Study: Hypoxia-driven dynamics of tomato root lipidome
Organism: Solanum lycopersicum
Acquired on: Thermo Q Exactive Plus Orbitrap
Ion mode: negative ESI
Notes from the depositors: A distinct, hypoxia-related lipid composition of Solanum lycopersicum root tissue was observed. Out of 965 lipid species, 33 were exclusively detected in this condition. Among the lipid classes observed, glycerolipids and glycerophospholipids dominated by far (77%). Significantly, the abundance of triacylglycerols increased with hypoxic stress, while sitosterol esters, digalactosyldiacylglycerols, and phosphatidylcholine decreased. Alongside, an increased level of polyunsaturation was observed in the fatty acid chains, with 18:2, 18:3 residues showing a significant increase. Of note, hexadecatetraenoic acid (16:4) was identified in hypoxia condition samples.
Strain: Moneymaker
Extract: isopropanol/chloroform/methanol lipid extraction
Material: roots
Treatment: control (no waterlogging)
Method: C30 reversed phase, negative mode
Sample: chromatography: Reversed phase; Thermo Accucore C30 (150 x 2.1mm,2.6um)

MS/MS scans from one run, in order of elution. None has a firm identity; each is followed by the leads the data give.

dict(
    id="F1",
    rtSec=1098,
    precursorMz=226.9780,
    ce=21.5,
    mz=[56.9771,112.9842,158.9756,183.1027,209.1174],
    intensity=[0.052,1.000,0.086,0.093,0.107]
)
Likely inorganic or metal-containing ion. A better scan would help confirm this.

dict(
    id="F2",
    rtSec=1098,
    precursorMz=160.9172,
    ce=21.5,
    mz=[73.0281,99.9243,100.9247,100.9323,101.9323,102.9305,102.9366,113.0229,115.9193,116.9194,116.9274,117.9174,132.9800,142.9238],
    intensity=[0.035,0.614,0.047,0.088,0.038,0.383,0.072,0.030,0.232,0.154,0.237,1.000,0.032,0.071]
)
Likely inorganic or metal-containing ion. The spectrum may be mixed.

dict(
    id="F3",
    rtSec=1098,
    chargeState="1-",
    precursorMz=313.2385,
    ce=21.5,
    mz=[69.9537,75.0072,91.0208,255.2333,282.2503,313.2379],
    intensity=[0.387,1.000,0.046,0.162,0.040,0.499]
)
Likely formula C18H34O4 ([M-H]-, ion C18H33O4-). Much of the strong signal is not assigned to this ion.
